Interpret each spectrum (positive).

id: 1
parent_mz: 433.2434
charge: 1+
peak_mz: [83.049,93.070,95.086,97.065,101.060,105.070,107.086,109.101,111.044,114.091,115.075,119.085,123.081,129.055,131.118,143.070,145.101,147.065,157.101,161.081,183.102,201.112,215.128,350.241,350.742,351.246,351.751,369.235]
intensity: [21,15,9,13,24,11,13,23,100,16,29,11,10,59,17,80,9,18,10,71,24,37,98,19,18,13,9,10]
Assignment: C21H37O9+; most likely C21H36O9 as [M+H]+. No structure assigned. It comes off at 8.6 min.
Peak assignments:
215.128 C11H19O4+
201.112 C10H17O4+
183.102 C10H15O3+
161.081 C7H13O4+
157.101 C12H13+
147.065 C6H11O4+
145.101 C11H13+
143.070 C7H11O3+
129.055 C6H9O3+
123.081 C8H11O+
119.085 C9H11+
115.075 C6H11O2+
111.044 C6H7O2+
109.101 C8H13+
107.086 C8H11+
105.070 C8H9+
101.060 C5H9O2+
97.065 C6H9O+
95.086 C7H11+
93.070 C7H9+
83.049 C5H7O+

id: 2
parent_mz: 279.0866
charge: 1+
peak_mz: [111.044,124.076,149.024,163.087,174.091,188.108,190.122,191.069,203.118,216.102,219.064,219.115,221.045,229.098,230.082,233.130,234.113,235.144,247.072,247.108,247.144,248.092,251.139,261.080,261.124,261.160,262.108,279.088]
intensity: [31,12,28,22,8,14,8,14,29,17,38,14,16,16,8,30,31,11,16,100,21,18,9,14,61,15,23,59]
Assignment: Ion formula C14H15O6+; adduct and structure open. This scan alone may not settle the call. It comes off at 3.2 min.

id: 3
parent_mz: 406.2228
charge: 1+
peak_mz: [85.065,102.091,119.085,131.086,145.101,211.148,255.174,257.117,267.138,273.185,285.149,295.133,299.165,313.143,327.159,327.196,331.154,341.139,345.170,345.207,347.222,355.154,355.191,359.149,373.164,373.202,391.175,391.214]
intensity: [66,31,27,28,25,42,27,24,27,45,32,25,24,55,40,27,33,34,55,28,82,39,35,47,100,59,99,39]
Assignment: Ion formula C22H32NO6+; adduct and structure open. This scan alone may not settle the call. It comes off at 7.3 min.
Peak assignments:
347.222 C21H31O4+ (CHNO2 lost)
345.207 C21H29O4+ (CH3NO2 lost)
345.170 C20H25O5+ (C2H7NO lost)
331.154 C19H23O5+ (C3H9NO lost)
327.196 C21H27O3+ (CH5NO3 lost)
327.159 C20H23O4+ (C2H9NO2 lost)
313.143 C19H21O4+ (C3H11NO2 lost)
299.165 C19H23O3+
295.133 C19H19O3+
285.149 C18H21O3+
273.185 C18H25O2+
257.117 C16H17O3+
255.174 C18H23O+
211.148 C16H19+
145.101 C11H13+
131.086 C10H11+
119.085 C9H11+
85.065 C5H9O+

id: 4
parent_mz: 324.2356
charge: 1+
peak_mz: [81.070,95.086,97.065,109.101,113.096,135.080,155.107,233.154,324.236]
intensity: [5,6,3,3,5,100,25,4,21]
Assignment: Fragments with one fitting formula: 135.080 C9H11O+, 95.086 C7H11+, 81.070 C6H9+. Formula candidates: C19H34NOS+ (score 0.38, explains 64%). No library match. It comes off at 9.1 min.

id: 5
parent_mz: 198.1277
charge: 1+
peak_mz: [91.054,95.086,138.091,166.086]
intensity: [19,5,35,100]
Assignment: Ion formula probably C14H16N+. This spectrum alone may not be enough to confirm it. Some main peaks are unassigned, so the spectrum may be mixed. It comes off at 4.4 min.

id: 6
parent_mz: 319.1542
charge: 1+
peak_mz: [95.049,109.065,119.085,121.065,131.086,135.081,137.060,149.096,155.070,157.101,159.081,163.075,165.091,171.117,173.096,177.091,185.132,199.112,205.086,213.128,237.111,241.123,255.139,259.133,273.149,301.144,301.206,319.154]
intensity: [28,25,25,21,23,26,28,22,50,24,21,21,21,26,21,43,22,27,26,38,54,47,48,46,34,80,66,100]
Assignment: C18H23O5+; most likely C18H22O5 as [M+H]+. No structure assigned. It comes off at 6.9 min.
Chance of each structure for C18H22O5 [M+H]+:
0.25 Laurycolactone A, CC1=CC(=O)C2(C)C1CC(=O)C1(C)C3C(=O)OC(C3C)C(O)C21
0.10 3-hydroxy-5,17-dioxo-4,5-secoestra-2,10-diene-3-oic acid, CC12CCC3C(=CC=C(O)C(=O)O)C(=O)CCC3C1CCC2=O
0.06 CC1=C(C)C2OC1C1(CC(=O)O)C3(C)CC4OC(=O)C21C4(C)C3
0.59 none of these
Peak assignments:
319.154 C18H23O5+ (precursor)
301.144 C18H21O4+ (H2O lost)
273.149 C17H21O3+ (CH2O2 lost)
259.133 C16H19O3+ (C2H4O2 lost)
255.139 C17H19O2+ (CH2O2 + H2O lost)
241.123 C16H17O2+ (C2H6O3 lost)
213.128 C15H17O+
205.086 C12H13O3+
199.112 C14H15O+
185.132 C14H17+
177.091 C11H13O2+
173.096 C12H13O+
171.117 C13H15+
165.091 C10H13O2+
163.075 C10H11O2+
159.081 C11H11O+
157.101 C12H13+
155.070 C8H11O3+
149.096 C10H13O+
137.060 C8H9O2+
135.081 C9H11O+
131.086 C10H11+
121.065 C8H9O+
119.085 C9H11+
109.065 C7H9O+
95.049 C6H7O+

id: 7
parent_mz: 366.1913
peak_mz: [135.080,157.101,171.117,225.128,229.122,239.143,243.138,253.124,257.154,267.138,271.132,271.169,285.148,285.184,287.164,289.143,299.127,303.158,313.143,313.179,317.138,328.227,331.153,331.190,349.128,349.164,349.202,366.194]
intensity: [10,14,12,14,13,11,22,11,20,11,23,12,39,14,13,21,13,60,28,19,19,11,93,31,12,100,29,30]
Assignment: C19H28NO6+; most likely C19H24O6 as [M+NH4]+. No structure assigned. It comes off at 6.9 min.
Peak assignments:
366.194 C19H28NO6+ (precursor)
317.138 C18H21O5+ (CH7NO lost)
313.143 C19H21O4+ (2 H2O + NH3 lost)
303.158 C18H23O4+ (CH5NO2 lost)
299.127 C18H19O4+ (CH9NO2 lost)
289.143 C17H21O4+ (C2H7NO2 lost)
287.164 C18H23O3+ (CH5NO3 lost)
285.148 C18H21O3+ (CH7NO3 lost)
271.169 C18H23O2+ (CH5NO4 lost)
271.132 C17H19O3+ (C2H9NO3 lost)
267.138 C18H19O2+ (CH9NO4 lost)
257.154 C17H21O2+
243.138 C16H19O2+
239.143 C17H19O+
229.122 C15H17O2+
225.128 C16H17O+
171.117 C13H15+
157.101 C12H13+
135.080 C9H11O+

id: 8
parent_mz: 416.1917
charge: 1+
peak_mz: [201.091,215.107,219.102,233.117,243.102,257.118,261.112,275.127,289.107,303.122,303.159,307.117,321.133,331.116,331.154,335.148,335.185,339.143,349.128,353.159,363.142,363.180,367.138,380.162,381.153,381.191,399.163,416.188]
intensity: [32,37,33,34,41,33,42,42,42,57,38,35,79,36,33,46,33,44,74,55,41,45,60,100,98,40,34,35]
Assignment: C19H30NO9+; most likely C19H26O9 as [M+NH4]+. No structure assigned. It comes off at 6.3 min.
Peak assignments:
416.188 C19H30NO9+ (precursor)
353.159 C18H25O7+ (CH5NO2 lost)
349.128 C18H21O7+ (CH9NO2 lost)
321.133 C17H21O6+ (C2H9NO3 lost)
303.159 C18H23O4+
303.122 C17H19O5+
289.107 C16H17O5+
275.127 C16H19O4+
257.118 C16H17O3+
233.117 C14H17O3+
219.102 C13H15O3+
215.107 C14H15O2+
201.091 C13H13O2+

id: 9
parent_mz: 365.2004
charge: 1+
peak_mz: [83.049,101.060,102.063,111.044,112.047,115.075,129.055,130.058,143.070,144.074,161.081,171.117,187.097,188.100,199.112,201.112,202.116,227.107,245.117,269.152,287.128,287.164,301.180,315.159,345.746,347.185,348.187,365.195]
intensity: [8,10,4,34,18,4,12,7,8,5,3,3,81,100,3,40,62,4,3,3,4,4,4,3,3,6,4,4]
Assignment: Ion formula C16H30NO8+; adduct and structure open. What was isolated is the M+1 isotope of that ion. It comes off at 7.4 min.

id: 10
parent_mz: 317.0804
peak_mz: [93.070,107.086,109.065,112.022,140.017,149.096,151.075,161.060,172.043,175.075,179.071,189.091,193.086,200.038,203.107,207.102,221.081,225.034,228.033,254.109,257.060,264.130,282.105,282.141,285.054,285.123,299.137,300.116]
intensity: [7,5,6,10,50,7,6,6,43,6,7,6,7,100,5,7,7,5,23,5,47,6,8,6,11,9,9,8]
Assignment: C12H17N2O6S+; most likely C12H16N2O6S as [M+H]+. No structure assigned. It comes off at 4.3 min.
Peak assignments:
285.054 C11H13N2O5S+ (CH4O lost)
257.060 C10H13N2O4S+ (C2H4O2 lost)
228.033 C9H10NO4S+ (C3H7NO2 lost)
225.034 C9H9N2O3S+ (C3H8O3 lost)
221.081 C12H13O4+ (H4N2O2S lost)
200.038 C8H10NO3S+
193.086 C11H13O3+
179.071 C10H11O3+
175.075 C11H11O2+
172.043 C7H10NO2S+
161.060 C10H9O2+
151.075 C9H11O2+
149.096 C10H13O+
140.017 C6H6NOS+
112.022 C5H6NS+
109.065 C7H9O+
107.086 C8H11+
93.070 C7H9+

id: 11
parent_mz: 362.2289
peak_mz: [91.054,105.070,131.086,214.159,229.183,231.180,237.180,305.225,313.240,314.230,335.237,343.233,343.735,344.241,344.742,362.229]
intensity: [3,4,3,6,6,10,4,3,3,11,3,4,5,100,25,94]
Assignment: Ion formula probably C19H33NNaO4+. Another ion of the same compound would help confirm this. Some main peaks are unassigned, so the spectrum may be mixed. It comes off at 7.4 min.

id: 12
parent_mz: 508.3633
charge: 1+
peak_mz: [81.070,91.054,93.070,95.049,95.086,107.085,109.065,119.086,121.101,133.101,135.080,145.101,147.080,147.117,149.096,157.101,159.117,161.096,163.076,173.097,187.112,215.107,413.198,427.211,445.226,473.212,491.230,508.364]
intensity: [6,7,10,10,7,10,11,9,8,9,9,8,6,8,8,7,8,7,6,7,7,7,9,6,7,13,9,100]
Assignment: Ion formula C29H50NO6+; adduct and structure open. This scan alone may not settle the call. It comes off at 8.0 min.
Peak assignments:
508.364 C29H50NO6+ (precursor)
215.107 C14H15O2+
187.112 C13H15O+
173.097 C12H13O+
163.076 C10H11O2+
161.096 C11H13O+
159.117 C12H15+
157.101 C12H13+
149.096 C10H13O+
147.117 C11H15+
147.080 C10H11O+
145.101 C11H13+
135.080 C9H11O+
133.101 C10H13+
121.101 C9H13+
119.086 C9H11+
109.065 C7H9O+
107.085 C8H11+
95.086 C7H11+
95.049 C6H7O+
93.070 C7H9+
91.054 C7H7+
81.070 C6H9+

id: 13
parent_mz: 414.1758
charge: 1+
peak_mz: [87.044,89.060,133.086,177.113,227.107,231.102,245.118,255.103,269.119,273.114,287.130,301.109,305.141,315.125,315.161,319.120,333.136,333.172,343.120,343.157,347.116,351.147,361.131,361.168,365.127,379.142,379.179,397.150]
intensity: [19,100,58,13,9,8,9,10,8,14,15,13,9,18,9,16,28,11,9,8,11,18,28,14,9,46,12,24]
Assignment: Ion formula C19H28NO9+; adduct and structure open. This scan alone may not settle the call. It comes off at 4.4 min.

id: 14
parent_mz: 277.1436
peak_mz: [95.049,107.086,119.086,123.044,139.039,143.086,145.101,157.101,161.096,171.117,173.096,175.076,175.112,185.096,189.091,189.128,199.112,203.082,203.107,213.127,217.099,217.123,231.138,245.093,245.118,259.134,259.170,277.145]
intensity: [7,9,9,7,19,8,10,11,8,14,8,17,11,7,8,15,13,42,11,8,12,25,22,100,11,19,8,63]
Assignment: Ion formula C16H21O4+; adduct and structure open. It comes off at 7.3 min.

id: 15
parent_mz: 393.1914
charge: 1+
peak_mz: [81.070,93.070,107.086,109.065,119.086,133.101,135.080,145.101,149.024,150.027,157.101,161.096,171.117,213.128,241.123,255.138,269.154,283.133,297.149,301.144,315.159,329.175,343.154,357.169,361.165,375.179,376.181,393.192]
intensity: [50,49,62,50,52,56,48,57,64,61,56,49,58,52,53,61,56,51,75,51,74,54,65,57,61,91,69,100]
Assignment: C21H29O7+; most likely C21H28O7 as [M+H]+. No structure assigned. It comes off at 7.6 min.
Peak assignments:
393.192 C21H29O7+ (precursor)
361.165 C20H25O6+ (CH4O lost)
357.169 C21H25O5+ (2 H2O lost)
343.154 C20H23O5+ (CH6O2 lost)
329.175 C20H25O4+ (CH2O2 + H2O lost)
315.159 C19H23O4+ (C2H6O3 lost)
301.144 C18H21O4+ (C3H8O3 lost)
297.149 C19H21O3+ (C2H8O4 lost)
283.133 C18H19O3+
269.154 C18H21O2+
255.138 C17H19O2+
241.123 C16H17O2+
213.128 C15H17O+
171.117 C13H15+
161.096 C11H13O+
157.101 C12H13+
149.024 C8H5O3+
145.101 C11H13+
135.080 C9H11O+
133.101 C10H13+
119.086 C9H11+
109.065 C7H9O+
107.086 C8H11+
93.070 C7H9+
81.070 C6H9+

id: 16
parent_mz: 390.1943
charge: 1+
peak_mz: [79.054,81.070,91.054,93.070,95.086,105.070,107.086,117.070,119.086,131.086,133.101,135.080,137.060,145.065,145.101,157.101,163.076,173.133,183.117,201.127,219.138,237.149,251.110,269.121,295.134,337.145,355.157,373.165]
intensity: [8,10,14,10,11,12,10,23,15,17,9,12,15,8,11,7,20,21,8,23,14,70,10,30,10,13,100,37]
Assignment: Losses from the precursor: H2O + NH3 to 355.157. Fragments with one fitting formula: 173.133 C13H17+, 157.101 C12H13+, 145.101 C11H13+, 137.060 C8H9O2+, 135.080 C9H11O+, 133.101 C10H13+, 131.086 C10H11+, 119.086 C9H11+, 117.070 C9H9+, 107.086 C8H11+, 105.070 C8H9+, 95.086 C7H11+, 93.070 C7H9+, 91.054 C7H7+, 81.070 C6H9+, 79.054 C6H7+. No formula scored well. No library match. It comes off at 8.3 min.

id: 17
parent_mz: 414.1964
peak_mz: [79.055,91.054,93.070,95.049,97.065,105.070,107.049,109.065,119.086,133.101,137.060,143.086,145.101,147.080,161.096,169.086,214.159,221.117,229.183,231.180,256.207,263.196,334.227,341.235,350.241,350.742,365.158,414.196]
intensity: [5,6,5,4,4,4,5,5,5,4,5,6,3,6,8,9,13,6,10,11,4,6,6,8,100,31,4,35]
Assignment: Fragments with one fitting formula: 169.086 C9H13O3+, 143.086 C11H11+, 119.086 C9H11+, 107.049 C7H7O+, 93.070 C7H9+, 91.054 C7H7+. No formula scored well. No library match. It comes off at 9.0 min.

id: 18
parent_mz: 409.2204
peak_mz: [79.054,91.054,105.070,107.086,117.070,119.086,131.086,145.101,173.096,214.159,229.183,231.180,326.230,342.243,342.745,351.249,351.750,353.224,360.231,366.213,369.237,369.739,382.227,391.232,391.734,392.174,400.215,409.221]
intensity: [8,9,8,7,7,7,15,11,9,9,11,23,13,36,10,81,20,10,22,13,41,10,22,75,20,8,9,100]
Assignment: Fragments with one fitting formula: 145.101 C11H13+, 131.086 C10H11+, 119.086 C9H11+, 117.070 C9H9+, 107.086 C8H11+, 105.070 C8H9+, 91.054 C7H7+, 79.054 C6H7+. No formula scored well. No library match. It comes off at 7.5 min.

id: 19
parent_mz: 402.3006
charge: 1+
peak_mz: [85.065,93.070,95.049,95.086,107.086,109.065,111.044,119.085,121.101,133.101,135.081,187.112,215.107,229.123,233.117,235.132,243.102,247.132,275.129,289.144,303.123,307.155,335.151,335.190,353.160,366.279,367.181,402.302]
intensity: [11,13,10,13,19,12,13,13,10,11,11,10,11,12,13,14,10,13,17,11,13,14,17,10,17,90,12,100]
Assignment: Ion formula probably C25H40NO3+. It comes off at 8.3 min.
Peak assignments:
402.302 C25H40NO3+ (precursor)
366.279 C25H36NO+ (2 H2O lost)
247.132 C15H19O3+
235.132 C14H19O3+
233.117 C14H17O3+
229.123 C15H17O2+
215.107 C14H15O2+
187.112 C13H15O+
135.081 C9H11O+
133.101 C10H13+
121.101 C9H13+
119.085 C9H11+
111.044 C6H7O2+
109.065 C7H9O+
107.086 C8H11+
95.086 C7H11+
95.049 C6H7O+
93.070 C7H9+
85.065 C5H9O+

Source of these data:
Source given for the study: Ocean Environmental Samples
MS platform: Q Exactive
Method: Q Exactive LC-MS
Title: 220420 PlumesBlooms EnvMetabOrbi
